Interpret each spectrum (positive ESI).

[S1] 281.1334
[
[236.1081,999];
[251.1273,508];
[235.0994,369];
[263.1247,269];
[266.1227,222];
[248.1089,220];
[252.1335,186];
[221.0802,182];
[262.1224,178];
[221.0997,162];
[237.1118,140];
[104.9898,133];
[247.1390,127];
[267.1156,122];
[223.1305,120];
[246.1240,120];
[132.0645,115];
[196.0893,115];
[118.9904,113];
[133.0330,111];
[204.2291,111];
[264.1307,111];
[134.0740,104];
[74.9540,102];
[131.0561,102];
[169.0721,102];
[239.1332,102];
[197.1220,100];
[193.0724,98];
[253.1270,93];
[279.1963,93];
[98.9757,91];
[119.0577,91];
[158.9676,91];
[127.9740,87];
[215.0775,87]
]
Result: Mass differences fit H2O to 263.1247. Fragments with one fitting formula: 132.0645 C5H10NO3+. Formula: undetermined. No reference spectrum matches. Retention 189 s.

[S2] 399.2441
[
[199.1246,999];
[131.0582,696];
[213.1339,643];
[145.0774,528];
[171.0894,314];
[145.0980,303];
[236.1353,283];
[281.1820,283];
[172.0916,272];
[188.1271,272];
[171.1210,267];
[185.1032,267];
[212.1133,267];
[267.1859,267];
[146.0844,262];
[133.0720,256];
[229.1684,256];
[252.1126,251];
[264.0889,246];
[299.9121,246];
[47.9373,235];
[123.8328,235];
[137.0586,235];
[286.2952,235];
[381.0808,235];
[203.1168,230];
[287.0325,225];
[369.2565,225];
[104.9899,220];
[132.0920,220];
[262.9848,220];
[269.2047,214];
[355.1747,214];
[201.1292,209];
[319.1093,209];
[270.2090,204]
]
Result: Formula: undetermined. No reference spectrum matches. Retention 225 s.

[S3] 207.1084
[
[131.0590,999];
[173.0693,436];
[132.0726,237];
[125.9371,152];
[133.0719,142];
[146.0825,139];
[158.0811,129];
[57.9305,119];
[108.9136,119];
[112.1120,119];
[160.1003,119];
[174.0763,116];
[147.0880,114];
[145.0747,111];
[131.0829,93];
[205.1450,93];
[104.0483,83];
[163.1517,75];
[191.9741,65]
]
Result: Mass differences fit C2H4O2 to 147.0880. Fragments with one fitting formula: 112.1120 C7H14N+. Formula: undetermined. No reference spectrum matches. Retention 87 s.

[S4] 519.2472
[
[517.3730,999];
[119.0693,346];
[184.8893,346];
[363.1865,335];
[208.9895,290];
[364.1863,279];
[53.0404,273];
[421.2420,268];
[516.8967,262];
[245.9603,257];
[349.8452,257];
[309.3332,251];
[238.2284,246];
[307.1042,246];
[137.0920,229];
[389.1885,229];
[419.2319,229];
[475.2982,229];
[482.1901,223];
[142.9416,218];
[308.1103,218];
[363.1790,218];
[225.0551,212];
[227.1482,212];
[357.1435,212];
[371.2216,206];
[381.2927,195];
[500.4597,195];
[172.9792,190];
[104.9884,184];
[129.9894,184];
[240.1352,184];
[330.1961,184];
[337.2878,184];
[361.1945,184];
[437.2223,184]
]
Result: Fragments with one fitting formula: 119.0693 C5H11O3+, 53.0404 C4H5+. Formula: undetermined. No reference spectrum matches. Retention 620 s.

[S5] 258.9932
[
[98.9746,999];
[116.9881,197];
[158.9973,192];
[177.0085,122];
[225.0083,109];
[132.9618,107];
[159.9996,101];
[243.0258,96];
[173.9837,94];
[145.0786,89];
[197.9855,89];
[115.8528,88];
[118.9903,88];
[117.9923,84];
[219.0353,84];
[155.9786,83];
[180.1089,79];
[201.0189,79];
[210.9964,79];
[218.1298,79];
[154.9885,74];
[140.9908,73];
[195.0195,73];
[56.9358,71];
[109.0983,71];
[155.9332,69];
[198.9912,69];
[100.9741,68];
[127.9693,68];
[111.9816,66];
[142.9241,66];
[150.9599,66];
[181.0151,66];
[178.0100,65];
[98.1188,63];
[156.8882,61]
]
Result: Mass differences fit H2S to 225.0083. Formula: undetermined. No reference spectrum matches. Retention 13 s.

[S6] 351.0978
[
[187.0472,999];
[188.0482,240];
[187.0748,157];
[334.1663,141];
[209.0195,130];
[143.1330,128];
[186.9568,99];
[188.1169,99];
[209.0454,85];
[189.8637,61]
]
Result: Candidate ion formulas, none certain: C16H19N2O5S+, score 0.11. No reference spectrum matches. Retention 79 s.

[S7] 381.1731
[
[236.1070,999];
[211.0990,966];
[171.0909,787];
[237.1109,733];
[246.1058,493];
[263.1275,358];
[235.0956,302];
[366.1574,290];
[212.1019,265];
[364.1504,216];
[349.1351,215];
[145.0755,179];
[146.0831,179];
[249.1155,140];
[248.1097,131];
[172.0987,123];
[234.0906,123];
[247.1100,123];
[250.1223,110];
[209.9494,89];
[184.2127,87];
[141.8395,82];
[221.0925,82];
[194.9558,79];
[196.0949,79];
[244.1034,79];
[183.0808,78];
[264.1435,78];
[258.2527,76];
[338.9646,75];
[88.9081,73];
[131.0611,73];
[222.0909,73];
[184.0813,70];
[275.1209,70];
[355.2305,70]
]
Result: Mass differences fit NH3 to 364.1504. Candidate ion formulas, none certain: C17H25N4O6+, score 0.31; C24H21N4O+, score 0.11. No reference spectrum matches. Retention 184 s.

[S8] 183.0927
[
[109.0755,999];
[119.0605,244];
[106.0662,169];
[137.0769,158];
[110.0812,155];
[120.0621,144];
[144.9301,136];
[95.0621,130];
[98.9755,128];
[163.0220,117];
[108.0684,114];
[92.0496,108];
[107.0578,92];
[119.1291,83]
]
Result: Fragments with one fitting formula: 119.1291 C4H15N4+, 95.0621 C5H7N2+. Candidate ion formulas, none certain: C12H11N2+, score 0.22. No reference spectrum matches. Retention 80 s.

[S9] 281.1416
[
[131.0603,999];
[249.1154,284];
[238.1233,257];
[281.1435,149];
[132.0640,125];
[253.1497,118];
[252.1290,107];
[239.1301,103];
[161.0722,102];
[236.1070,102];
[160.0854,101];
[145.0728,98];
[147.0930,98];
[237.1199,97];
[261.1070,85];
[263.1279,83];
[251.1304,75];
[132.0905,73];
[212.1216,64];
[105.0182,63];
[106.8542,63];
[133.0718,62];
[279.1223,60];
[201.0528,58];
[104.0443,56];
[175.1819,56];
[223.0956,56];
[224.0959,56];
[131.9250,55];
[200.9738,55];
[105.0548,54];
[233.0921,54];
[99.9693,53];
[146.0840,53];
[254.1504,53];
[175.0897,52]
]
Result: Mass differences fit CO to 253.1497, CH4O to 249.1154, C2H2O to 239.1301. Candidate ion formulas, none certain: C13H21N4OS+, score 0.09. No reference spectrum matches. Retention 156 s.

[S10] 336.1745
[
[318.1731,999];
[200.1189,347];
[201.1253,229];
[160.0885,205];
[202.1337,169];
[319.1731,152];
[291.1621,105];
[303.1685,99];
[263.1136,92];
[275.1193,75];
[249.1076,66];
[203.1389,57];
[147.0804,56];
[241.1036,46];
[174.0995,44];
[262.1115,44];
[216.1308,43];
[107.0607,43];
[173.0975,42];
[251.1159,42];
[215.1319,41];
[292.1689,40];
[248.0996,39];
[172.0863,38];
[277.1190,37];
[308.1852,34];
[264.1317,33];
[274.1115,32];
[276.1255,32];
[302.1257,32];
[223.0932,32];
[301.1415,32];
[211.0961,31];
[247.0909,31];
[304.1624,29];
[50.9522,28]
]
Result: Probably not a sample metabolite as such: calcium adduct ion, CaC15H31NO3Na+. Retention 228 s.

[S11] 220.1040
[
[147.0798,999] <C10H11O+ loss of CH3N3O>;
[160.0879,777] <C9H10N3+ loss of C2H4O2>;
[146.0724,461] <C8H8N3+ loss of C3H6O2>;
[148.0829,347];
[202.0967,270] <C11H12N3O+ loss of H2O>;
[107.0558,115];
[159.0955,101];
[174.1019,101] <C10H12N3+ loss of CH2O2>;
[161.0910,97];
[203.1091,91];
[144.0688,81];
[114.8916,79];
[95.0699,75];
[205.0844,73];
[133.0643,68] <C9H9O+ loss of C2H5N3O>;
[98.9736,64];
[149.0869,63];
[106.0520,62];
[138.0590,59];
[203.0768,59];
[146.0944,58];
[162.0883,58];
[120.0731,57];
[159.0741,57];
[130.0406,56] <C7H4N3+ loss of C4H10O2>;
[147.1244,56];
[116.0456,55] <C3H6N3O2+ loss of C8H8>;
[142.9286,53];
[64.0178,51] <C4H2N+ loss of C7H12N2O2>;
[79.1095,51];
[119.0618,51] <C7H7N2+ loss of C4H7NO2>;
[90.1104,50];
[143.0568,50];
[200.2557,50];
[143.8120,49];
[119.0693,47]
]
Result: Best ion formula, uncertain: C11H14N3O2+. Retention 36 s.

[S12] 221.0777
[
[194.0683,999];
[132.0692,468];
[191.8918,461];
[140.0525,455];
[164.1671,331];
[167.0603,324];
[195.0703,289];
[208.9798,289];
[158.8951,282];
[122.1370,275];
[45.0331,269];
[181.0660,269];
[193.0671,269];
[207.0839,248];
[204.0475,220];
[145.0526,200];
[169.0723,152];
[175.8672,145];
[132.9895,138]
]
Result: Mass differences fit HCN to 194.0683. Fragments with one fitting formula: 45.0331 C2H5O+. Formula: undetermined. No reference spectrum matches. Retention 229 s.

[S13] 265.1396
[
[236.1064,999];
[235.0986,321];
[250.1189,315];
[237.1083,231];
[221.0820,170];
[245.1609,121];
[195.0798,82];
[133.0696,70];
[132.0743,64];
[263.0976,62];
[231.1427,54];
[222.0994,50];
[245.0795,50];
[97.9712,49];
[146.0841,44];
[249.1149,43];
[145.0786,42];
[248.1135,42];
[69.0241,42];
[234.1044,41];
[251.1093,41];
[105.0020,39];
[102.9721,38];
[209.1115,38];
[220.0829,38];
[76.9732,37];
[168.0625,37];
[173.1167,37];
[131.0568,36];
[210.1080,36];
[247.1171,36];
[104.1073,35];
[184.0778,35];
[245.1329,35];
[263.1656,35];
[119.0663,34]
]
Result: Candidate ion formulas, none certain: C15H21O4+, score 0.26. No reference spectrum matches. Retention 212 s.

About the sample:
Acquired on: impact
Extract: C18 solid-phase filter
Material: sea surface water
Method: injection 20 uL
Project: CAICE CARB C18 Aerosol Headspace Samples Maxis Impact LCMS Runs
